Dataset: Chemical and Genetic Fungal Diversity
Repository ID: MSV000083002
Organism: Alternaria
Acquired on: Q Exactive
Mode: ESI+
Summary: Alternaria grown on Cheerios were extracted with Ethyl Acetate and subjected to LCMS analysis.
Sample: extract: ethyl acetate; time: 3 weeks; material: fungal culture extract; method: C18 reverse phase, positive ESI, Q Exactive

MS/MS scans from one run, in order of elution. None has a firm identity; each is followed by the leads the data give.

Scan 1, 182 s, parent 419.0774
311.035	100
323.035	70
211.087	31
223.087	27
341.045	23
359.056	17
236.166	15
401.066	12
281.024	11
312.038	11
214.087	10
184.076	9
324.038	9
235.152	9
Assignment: Neutral losses: H2O to 401.066, C2H4O2 to 359.056.

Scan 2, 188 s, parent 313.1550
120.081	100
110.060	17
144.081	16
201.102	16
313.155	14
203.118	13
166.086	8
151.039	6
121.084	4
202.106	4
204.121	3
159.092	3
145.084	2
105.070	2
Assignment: [M+H]+ of C18H20N2O3; probably Phe-Phe, NC(Cc1ccccc1)C(=O)NC(Cc1ccccc1)C(=O)O or a near isomer.
Assigned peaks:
- 110.060 C6H8NO+
- 120.081 C8H10N+
- 144.081 C10H10N+
- 151.039 C8H7O3+
- 166.086 C9H12NO2+
- 201.102 C12H13N2O+
- 203.118 C12H15N2O+
- 313.155 C18H21N2O3+ precursor
Candidates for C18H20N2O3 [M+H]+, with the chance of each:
- 0.78 Phe-Phe, NC(Cc1ccccc1)C(=O)NC(Cc1ccccc1)C(=O)O
- 0.22 something else

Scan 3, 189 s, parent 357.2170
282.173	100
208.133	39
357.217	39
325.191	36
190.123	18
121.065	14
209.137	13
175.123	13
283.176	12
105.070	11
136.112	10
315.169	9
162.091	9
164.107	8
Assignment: C21H29N2O3+; most likely C21H28N2O3 as [M+H]+. No structure assigned. A better scan would help confirm this.
Assigned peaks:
- 105.070 C8H9+
- 121.065 C8H9O+
- 136.112 C9H14N+
- 162.091 C10H12NO+
- 164.107 C10H14NO+
- 175.123 C11H15N2+
- 190.123 C12H16NO+
- 208.133 C12H18NO2+
- 282.173 C18H22N2O+•
- 325.191 C20H25N2O2+ loss of CH4O
- 357.217 C21H29N2O3+ precursor

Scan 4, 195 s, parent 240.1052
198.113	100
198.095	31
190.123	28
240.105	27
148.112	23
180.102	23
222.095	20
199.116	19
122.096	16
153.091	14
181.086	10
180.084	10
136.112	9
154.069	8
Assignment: Neutral losses: H2O to 222.095, C2H2O to 198.095, C2H4O2 to 180.084. Small ions: 148.112 C10H14N+, 136.112 C9H14N+, 122.096 C8H12N+.

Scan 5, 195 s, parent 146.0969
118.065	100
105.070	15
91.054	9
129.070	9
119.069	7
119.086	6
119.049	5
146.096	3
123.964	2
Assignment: Best ion formula, uncertain: C10H12N+.
Assigned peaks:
- 91.054 C7H7+ loss of C3H5N
- 105.070 C8H9+ loss of C2H3N
- 118.065 C8H8N+ loss of C2H4
- 119.086 C9H11+ loss of HCN
- 129.070 C10H9+ loss of NH3
- 146.096 C10H12N+ precursor

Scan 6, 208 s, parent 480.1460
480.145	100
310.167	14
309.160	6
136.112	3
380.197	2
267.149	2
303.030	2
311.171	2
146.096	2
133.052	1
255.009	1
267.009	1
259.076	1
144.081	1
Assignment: Small ions: 146.096 C10H12N+, 136.112 C9H14N+.

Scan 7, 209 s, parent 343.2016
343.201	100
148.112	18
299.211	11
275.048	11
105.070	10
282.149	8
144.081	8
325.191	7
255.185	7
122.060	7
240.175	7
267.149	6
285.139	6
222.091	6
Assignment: C20H27N2O3+; most likely C20H26N2O3 as [M+H]+. No structure assigned.
Assigned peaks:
- 105.070 C8H9+
- 122.060 C7H8NO+
- 144.081 C10H10N+
- 148.112 C10H14N+
- 240.175 C17H22N+
- 255.185 C17H23N2+ loss of C3H4O3
- 267.149 C17H19N2O+ loss of C3H8O2
- 282.149 C18H20NO2+ loss of C2H7NO
- 299.211 C19H27N2O+ loss of CO2
- 325.191 C20H25N2O2+ loss of H2O
- 343.201 C20H27N2O3+ precursor

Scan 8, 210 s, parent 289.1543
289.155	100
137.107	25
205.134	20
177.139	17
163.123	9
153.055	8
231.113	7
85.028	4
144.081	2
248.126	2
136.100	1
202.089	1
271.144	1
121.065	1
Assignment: C16H21N2O3+; most likely C16H20N2O3 as [M+H]+. No structure assigned.
Assigned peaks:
- 85.028 C4H5O2+
- 121.065 C8H9O+
- 137.107 C8H13N2+
- 144.081 C10H10N+
- 153.055 C8H9O3+
- 163.123 C10H15N2+
- 177.139 C11H17N2+
- 205.134 C12H17N2O+ loss of C4H4O2
- 231.113 C13H15N2O2+ loss of C3H6O
- 271.144 C16H19N2O2+ loss of H2O
- 289.155 C16H21N2O3+ precursor
